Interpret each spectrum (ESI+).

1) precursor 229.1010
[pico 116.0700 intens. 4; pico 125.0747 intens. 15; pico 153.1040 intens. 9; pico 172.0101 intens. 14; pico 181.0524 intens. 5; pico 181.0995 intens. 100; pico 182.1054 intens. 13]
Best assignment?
Ion formula C10H17N2O2S+; adduct and structure open. Observed at 2.4 min.

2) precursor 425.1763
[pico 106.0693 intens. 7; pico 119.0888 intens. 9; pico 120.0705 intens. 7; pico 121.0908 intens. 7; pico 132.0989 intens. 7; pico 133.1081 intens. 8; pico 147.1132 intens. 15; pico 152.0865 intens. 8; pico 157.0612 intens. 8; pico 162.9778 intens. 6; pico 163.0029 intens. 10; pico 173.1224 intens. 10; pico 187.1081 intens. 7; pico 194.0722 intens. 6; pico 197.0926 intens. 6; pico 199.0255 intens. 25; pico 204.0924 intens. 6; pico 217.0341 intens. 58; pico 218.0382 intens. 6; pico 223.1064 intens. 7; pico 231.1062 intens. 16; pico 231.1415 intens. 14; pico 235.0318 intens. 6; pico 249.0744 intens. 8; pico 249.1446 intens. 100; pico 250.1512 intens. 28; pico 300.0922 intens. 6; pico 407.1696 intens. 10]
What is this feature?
Best ion formula, uncertain: C19H30NaO9+. Observed at 2.4 min.
Annotated peaks: 407.1696 C19H28NaO8+ (loss of H2O) | 249.1446 C13H22NaO3+ (loss of C6H8O6) | 249.0744 C11H14NaO5+ (loss of C8H16O4) | 217.0341 C8H9O7+ | 197.0926 C12H14NaO+ | 187.1081 C11H16NaO+ | 157.0612 C9H10NaO+

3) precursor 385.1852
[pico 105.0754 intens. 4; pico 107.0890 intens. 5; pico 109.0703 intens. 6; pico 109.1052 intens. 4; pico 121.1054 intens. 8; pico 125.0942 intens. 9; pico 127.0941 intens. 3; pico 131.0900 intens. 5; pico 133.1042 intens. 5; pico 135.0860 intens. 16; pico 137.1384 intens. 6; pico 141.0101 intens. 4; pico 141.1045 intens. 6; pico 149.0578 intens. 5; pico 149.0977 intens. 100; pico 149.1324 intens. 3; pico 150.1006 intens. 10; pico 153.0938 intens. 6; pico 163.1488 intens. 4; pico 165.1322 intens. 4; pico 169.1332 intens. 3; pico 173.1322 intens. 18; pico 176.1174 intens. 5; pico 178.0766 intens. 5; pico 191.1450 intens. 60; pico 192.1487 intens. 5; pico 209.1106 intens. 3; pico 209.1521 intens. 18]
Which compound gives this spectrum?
Likely formula C19H28O8 ([M+H]+, ion C19H29O8+). Some main peaks are unassigned, so the spectrum may be mixed. Observed at 2.4 min.

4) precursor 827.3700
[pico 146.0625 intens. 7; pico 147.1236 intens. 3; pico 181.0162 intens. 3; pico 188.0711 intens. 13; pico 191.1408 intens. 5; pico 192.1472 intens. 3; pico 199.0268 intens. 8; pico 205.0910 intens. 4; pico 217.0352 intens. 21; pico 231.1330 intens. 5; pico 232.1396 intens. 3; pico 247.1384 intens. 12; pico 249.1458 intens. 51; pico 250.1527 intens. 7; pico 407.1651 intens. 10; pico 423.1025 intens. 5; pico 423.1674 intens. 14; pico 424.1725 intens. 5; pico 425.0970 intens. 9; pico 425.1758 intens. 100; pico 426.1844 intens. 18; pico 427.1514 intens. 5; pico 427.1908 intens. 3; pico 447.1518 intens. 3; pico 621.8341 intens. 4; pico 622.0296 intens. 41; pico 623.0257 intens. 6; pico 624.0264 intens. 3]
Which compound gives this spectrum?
Best ion formula, uncertain: C32H65N2O18P2+. Another ion of the same compound would help confirm this. Observed at 2.4 min.
Annotated peaks: 249.1458 C10H21N2O5+ | 231.1330 C10H19N2O4+ | 188.0711 C11H10NO2+

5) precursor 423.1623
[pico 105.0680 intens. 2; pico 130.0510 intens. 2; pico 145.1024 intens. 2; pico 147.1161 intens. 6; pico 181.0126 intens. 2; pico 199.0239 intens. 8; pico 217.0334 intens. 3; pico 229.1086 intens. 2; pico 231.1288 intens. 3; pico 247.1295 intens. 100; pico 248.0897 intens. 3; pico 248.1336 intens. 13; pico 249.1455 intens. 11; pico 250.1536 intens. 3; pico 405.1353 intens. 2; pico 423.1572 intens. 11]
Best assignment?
Best ion formula, uncertain: C19H28NaO9+. Observed at 2.5 min.
Annotated peaks: 423.1572 precursor | 249.1455 C13H22NaO3+ (loss of C6H6O6) | 247.1295 C13H20NaO3+ (loss of C6H8O6) | 199.0239 C8H7O6+ | 147.1161 C11H15+

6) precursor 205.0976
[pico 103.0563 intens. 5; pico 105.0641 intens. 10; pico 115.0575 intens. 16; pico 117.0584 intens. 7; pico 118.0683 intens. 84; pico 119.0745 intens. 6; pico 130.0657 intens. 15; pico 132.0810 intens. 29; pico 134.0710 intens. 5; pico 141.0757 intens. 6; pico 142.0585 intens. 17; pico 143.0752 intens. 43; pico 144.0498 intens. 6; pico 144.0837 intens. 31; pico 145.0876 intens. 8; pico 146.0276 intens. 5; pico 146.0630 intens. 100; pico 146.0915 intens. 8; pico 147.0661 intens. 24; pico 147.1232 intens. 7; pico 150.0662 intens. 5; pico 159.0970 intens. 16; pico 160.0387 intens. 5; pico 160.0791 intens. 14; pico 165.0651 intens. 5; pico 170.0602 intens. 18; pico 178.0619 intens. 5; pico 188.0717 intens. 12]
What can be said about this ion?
Best ion formula, uncertain: C11H13N2O2+. A better scan would help confirm this. Some main peaks are unassigned, so the spectrum may be mixed. Observed at 2.5 min.

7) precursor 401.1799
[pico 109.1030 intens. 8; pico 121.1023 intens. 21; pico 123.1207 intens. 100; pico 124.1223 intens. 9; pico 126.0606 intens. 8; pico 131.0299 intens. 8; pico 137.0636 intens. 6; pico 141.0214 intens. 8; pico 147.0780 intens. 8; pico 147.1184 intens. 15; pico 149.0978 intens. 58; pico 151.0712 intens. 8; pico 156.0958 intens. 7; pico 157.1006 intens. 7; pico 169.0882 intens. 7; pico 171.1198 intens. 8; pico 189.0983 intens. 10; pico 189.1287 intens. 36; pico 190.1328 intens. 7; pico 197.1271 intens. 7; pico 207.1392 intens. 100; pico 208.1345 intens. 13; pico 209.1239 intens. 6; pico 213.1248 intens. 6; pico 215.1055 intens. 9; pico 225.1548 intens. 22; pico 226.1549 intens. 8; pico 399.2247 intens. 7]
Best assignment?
Likely formula C19H28O9 ([M+H]+, ion C19H29O9+). Some main peaks are unassigned, so the spectrum may be mixed. Observed at 2.6 min.

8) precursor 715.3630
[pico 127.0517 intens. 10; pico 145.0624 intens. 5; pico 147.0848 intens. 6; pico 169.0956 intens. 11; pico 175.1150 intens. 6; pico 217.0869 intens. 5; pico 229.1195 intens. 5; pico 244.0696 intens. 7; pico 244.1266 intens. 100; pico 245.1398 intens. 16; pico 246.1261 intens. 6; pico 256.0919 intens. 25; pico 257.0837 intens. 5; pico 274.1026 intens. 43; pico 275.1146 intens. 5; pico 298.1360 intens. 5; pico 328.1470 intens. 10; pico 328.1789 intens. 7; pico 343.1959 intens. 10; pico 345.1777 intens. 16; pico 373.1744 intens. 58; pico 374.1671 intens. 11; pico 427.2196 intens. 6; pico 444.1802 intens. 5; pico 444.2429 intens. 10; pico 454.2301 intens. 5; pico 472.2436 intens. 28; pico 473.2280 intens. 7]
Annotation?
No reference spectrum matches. Formula: undetermined. Observed at 3.1 min.

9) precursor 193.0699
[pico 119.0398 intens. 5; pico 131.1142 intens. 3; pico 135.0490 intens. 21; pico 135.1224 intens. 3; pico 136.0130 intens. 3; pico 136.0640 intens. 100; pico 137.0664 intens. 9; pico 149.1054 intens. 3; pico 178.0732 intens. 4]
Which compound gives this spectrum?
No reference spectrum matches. Ranked ion formulas (unconfirmed): C8H9N4O2+ (41% of fragment height). Observed at 3.1 min.

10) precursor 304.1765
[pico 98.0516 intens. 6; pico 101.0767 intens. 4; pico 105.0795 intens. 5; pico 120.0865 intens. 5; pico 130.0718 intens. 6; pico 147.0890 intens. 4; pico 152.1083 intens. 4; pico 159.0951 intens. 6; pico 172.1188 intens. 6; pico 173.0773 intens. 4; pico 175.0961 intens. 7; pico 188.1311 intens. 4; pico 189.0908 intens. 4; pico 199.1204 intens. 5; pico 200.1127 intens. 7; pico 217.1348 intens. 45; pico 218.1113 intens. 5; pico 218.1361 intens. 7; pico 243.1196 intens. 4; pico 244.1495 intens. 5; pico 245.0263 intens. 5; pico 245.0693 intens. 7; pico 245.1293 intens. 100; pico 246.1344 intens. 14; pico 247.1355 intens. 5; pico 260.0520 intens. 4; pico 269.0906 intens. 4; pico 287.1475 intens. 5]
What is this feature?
Tentatively N=C(N)NCCCC1NC(=O)C(Cc2ccccc2)NC1=O or a related isomer (C15H21N5O2, [M+H]+). Class: Carboxylic acids and derivatives. Observed at 3.1 min.
Chance of each structure for C15H21N5O2 [M+H]+: 63% N=C(N)NCCCC1NC(=O)C(Cc2ccccc2)NC1=O | 37% something else
Annotated peaks: 287.1475 C15H19N4O2+ (loss of NH3) | 245.1293 C14H17N2O2+ (loss of CH5N3) | 217.1348 C13H17N2O+ (loss of C2H5N3O) | 200.1127 C7H14N5O2+ (loss of C8H8) | 172.1188 C6H14N5O+ (loss of C9H8O)

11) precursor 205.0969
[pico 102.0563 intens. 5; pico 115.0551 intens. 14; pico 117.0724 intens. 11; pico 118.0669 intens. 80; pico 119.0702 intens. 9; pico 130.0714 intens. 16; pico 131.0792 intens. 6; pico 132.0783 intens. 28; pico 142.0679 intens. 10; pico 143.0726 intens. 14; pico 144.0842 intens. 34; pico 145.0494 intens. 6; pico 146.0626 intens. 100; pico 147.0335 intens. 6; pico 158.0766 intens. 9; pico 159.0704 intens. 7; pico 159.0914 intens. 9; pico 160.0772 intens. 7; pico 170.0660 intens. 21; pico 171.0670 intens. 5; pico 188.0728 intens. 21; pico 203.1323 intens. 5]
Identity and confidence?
Best ion formula, uncertain: C11H13N2O2+. Another ion of the same compound would help confirm this. Some main peaks are unassigned, so the spectrum may be mixed. Observed at 3.2 min.

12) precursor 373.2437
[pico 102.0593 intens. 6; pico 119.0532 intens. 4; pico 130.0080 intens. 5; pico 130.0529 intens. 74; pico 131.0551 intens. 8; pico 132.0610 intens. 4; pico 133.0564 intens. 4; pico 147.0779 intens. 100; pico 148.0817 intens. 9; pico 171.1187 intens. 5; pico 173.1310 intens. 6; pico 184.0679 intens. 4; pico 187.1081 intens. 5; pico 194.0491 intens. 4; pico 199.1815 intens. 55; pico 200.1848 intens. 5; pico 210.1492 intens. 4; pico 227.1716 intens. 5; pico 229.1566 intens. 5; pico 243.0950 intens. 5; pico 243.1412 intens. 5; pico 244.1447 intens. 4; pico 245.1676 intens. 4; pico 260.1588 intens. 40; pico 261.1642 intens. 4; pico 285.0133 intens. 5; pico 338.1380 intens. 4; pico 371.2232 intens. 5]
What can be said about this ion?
Best ion formula, uncertain: C17H33N4O5+. Observed at 3.3 min.
Chance of each structure for C17H32N4O5 [M+H]+: 21% Leu-Leu-Gln, CC(C)CC(N)C(=O)NC(CC(C)C)C(=O)NC(CCC(N)=O)C(=O)O | 10% Ile-Ile-Gln, CCC(C)C(N)C(=O)NC(C(=O)NC(CCC(N)=O)C(=O)O)C(C)CC | 8% Ile-Leu-Gln, CCC(C)C(N)C(=O)NC(CC(C)C)C(=O)NC(CCC(N)=O)C(=O)O | 4% Leu-Ile-Gln, CCC(C)C(NC(=O)C(N)CC(C)C)C(=O)NC(CCC(N)=O)C(=O)O | 57% something else
Annotated peaks: 260.1588 C11H22N3O4+ (loss of C6H11NO) | 210.1492 C12H20NO2+ (loss of C5H13N3O3) | 199.1815 C11H23N2O+ (loss of C6H10N2O4) | 187.1081 C8H15N2O3+ (loss of C9H18N2O2) | 173.1310 C13H17+

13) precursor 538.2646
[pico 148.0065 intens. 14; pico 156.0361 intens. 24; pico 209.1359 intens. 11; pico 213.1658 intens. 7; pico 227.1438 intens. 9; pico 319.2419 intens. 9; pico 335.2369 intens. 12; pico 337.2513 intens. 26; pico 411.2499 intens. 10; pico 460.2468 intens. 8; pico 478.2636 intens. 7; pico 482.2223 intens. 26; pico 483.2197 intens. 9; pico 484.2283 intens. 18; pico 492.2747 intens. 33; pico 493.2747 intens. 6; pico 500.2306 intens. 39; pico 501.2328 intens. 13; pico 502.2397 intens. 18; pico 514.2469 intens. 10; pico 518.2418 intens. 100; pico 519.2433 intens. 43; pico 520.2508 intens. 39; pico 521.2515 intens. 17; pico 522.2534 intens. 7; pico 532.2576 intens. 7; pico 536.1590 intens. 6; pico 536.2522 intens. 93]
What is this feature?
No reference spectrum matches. Formula: undetermined. Observed at 3.7 min.

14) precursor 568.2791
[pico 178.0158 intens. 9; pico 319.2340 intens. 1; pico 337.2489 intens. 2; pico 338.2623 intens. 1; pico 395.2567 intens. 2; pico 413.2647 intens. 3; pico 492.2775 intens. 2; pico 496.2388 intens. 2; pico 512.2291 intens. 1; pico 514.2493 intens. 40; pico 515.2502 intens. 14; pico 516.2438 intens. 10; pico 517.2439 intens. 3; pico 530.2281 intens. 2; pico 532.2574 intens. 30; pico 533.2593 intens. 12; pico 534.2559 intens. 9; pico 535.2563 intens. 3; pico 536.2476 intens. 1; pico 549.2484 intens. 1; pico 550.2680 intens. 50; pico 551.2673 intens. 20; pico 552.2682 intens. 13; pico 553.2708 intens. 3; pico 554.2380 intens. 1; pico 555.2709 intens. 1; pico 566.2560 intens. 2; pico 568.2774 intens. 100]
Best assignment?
Best ion formula, uncertain: C27H44NaO11+. The selected precursor is its M+1 isotope peak. Observed at 3.7 min.

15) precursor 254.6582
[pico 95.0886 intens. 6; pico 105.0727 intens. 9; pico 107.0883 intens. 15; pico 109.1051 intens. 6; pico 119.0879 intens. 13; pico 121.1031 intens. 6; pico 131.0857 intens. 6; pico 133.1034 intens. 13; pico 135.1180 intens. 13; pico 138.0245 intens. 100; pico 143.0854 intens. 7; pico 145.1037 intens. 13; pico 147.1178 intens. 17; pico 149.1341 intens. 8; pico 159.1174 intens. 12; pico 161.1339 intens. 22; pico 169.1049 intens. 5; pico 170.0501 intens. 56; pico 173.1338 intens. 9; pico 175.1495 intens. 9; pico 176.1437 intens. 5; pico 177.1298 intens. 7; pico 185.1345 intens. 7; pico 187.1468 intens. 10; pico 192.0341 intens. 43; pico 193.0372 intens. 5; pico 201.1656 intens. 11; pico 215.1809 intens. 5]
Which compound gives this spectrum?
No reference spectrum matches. Formula: undetermined. Observed at 4.5 min.

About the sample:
Source given for the study: animalia
Instrument: maXis
Preparation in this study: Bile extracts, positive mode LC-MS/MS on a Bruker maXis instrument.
Material: bile
Method: positive mode LC-MS/MS, maXis
Project: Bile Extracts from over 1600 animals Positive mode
Keywords: Bile Acids, Animals, Bile Salts
